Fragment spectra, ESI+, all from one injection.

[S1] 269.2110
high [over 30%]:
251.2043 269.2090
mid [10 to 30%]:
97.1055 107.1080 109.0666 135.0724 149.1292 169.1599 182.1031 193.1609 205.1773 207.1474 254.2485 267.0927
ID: Tentative composition C16H29O3+. Much of the strong signal is not assigned to this ion. RT = 275 s

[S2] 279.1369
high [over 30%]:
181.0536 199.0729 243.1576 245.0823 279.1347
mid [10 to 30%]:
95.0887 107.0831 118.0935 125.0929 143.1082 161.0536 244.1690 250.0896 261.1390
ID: Tentative composition C19H19O2+. Another ion of the same compound would help confirm this. Much of the strong signal is not assigned to this ion. RT = 172 s

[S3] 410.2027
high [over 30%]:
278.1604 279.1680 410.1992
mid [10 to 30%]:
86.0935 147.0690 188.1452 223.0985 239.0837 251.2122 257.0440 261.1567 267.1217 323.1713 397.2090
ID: Losses from the precursor: C5H8O4 to 278.1604. Formula: undetermined. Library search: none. RT = 141 s

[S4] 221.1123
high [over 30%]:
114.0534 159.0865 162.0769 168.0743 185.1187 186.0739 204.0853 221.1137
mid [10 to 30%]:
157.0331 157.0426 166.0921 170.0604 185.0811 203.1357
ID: Losses from the precursor: NH3 to 204.0853, H2O + NH3 to 186.0739. Formula: undetermined. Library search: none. RT = 74 s

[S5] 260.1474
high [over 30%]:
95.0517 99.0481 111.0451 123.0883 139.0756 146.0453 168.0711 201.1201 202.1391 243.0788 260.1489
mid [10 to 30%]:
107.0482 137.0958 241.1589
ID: Tentative composition C12H22NO5+. A better scan would help confirm this. RT = 128 s

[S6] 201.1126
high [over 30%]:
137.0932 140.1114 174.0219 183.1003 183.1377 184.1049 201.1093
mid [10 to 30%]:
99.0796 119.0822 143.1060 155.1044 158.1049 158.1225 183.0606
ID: Tentative composition C10H17O4+. A better scan would help confirm this. Much of the strong signal is not assigned to this ion. RT = 123 s

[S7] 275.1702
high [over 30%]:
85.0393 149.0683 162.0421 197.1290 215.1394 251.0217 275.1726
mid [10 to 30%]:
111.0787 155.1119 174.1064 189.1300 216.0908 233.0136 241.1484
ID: Small ions: 85.0393 C3H5N2O+. Formula: undetermined. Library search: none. RT = 114 s

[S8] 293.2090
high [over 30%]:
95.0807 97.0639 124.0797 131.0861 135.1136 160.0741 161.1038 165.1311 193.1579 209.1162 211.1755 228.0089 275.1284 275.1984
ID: Tentative composition C18H29O3+. A better scan would help confirm this. Much of the strong signal is not assigned to this ion. RT = 229 s

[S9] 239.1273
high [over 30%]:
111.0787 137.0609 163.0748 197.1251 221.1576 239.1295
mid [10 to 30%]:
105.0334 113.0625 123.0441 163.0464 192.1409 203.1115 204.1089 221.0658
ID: Tentative composition C13H19O4+. This spectrum alone may not be enough to confirm it. RT = 58 s.
Structure candidates for C13H18O4 [M+H]+, most likely first: 3-(3-hydroxypropoxy)propyl benzoate, O=C(OCCCOCCCO)c1ccccc1: 9%; 1-(2-hydroxypropoxy)propan-2-yl benzoate, CC(O)COCC(C)OC(=O)c1ccccc1: 5%; 1-(1-hydroxypropan-2-yloxy)propan-2-yl benzoate, CC(CO)OCC(C)OC(=O)c1ccccc1: 4%; 2-(2-hydroxypropoxy)propyl benzoate, CC(O)COC(C)COC(=O)c1ccccc1: 3%; none of these: 79%
Peak assignments: 105.0334 = C7H5O+; 111.0787 = C7H11O+; 123.0441 = C7H7O2+; 137.0609 = C8H9O2+; 163.0748 = C10H11O2+ (loss of C3H8O2); 239.1295 = C13H19O4+ (precursor)

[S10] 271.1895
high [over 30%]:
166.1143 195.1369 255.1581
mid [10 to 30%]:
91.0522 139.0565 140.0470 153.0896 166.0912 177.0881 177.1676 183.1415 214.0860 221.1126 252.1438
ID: Tentative composition C15H27O4+. Another ion of the same compound would help confirm this. Much of the strong signal is not assigned to this ion. RT = 269 s

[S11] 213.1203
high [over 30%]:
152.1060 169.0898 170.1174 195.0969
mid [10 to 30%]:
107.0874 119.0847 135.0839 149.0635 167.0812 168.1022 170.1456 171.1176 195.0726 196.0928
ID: Losses from the precursor: NH3 to 196.0928. Formula: undetermined. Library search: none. RT = 111 s

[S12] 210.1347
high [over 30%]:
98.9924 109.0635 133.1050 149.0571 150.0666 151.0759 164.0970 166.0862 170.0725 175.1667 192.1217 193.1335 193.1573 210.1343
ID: Tentatively minoxidil, N=c1nc(N2CCCCC2)cc(N)n1O (C9H15N5O, [M+H]+). RT = 146 s

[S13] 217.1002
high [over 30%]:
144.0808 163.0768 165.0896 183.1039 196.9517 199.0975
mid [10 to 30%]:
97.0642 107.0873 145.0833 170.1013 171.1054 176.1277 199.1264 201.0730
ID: Small ions: 107.0873 C8H11+. Formula: undetermined. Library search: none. RT = 110 s

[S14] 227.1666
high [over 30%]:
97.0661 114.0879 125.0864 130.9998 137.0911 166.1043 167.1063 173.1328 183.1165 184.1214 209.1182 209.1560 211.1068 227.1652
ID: The ion at 114.0879 would be the monomer if this is a proton-bound dimer. Losses from the precursor: H2O to 209.1560. Formula: undetermined. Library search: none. RT = 90 s

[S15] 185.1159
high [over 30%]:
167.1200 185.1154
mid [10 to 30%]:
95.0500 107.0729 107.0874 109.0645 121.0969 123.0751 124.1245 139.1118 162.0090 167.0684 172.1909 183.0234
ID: Tentative composition C10H17O3+. A better scan would help confirm this. RT = 176 s

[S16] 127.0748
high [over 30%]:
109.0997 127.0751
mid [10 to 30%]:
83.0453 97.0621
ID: Tentative composition C7H11O2+. Possibly formed in the source. RT = 213 s

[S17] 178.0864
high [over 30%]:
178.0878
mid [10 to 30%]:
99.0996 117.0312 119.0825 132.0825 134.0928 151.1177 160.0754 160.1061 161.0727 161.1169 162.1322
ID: Tentative composition C10H12NO2+. RT = 129 s

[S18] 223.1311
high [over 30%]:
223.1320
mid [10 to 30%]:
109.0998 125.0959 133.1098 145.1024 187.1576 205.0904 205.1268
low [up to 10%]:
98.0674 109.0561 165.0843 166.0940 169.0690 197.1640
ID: Tentative composition C13H19O3+. This spectrum alone may not be enough to confirm it. RT = 179 s

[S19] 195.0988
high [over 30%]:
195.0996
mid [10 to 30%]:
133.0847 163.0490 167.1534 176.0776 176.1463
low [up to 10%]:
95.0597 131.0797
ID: Tentative composition C9H16NaO3+. A better scan would help confirm this. RT = 226 s

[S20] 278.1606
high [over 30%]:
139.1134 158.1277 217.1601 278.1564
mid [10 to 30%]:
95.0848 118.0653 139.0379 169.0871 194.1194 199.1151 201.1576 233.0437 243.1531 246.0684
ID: Tentative composition C12H24NO6+. Another ion of the same compound would help confirm this. RT = 143 s

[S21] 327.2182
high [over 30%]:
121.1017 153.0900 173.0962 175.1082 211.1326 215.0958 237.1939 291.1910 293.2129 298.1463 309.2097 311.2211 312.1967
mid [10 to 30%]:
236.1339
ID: Losses from the precursor: H2O to 309.2097. Formula: undetermined. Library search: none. RT = 263 s

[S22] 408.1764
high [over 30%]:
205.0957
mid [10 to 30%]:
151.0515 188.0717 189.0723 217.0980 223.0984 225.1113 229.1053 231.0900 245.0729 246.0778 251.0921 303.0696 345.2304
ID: Losses from the precursor: C8H13NO5 to 205.0957. Candidate ion formulas, none certain: C19H26N3O7+, score 0.14. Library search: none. RT = 77 s

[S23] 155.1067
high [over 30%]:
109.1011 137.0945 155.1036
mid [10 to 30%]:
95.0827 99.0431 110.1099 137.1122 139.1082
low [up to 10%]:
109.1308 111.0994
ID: Losses from the precursor: CH2O2 to 109.1011, C4H8 to 99.0431. Candidate ion formulas, none certain: C9H15O2+, score 0.92. Top candidate: [M+H]+ of C9H14O2. If C9H15O2+: fragments: 137.0945 C9H13O+, 109.1011 C8H13+, 99.0431 C5H7O2+. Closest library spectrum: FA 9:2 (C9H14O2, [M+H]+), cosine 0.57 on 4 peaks; too weak to name it. RT = 258 s

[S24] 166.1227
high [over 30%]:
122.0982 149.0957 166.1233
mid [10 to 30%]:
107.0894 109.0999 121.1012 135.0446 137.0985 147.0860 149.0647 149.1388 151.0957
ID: The ion is C10H16NO+. RT = 158 s

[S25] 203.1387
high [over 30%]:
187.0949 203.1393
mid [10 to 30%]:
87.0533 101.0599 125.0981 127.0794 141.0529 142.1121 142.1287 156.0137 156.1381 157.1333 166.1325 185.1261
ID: Losses from the precursor: CH2O2 to 157.1333. Small ions: 125.0981 C8H13O+. Formula: undetermined. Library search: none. RT = 142 s

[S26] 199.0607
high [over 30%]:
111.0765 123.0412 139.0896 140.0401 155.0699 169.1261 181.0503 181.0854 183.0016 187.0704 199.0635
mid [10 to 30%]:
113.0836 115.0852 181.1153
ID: Tentative composition C9H11O5+. A better scan would help confirm this. Much of the strong signal is not assigned to this ion. RT = 102 s

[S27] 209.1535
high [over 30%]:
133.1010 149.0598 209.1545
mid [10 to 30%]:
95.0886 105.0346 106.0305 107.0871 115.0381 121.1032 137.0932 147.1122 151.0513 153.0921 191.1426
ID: C13H21O2+; most likely C13H20O2 as [M+H]+. No structure assigned. Much of the strong signal is not assigned to this ion. RT = 270 s

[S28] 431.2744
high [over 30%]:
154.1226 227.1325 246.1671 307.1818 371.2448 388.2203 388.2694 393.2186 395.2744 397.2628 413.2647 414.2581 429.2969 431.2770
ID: Losses from the precursor: H2O to 413.2647, HNCO to 388.2694. Formula: undetermined. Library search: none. RT = 223 s

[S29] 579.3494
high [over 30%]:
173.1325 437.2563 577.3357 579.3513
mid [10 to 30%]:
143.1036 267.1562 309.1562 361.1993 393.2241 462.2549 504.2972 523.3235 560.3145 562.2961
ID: Formula: undetermined. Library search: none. RT = 274 s

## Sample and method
Source: Homo sapiens
Instrument: maXis
Study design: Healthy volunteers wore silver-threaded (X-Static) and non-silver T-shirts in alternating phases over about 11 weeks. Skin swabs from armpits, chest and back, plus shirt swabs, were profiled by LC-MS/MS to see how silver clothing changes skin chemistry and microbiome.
Time: Week 12
Material: skin swab, lower back
Clinical group: healthy
Method: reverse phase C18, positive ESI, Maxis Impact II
Title: Lululemon clothes study
Accession: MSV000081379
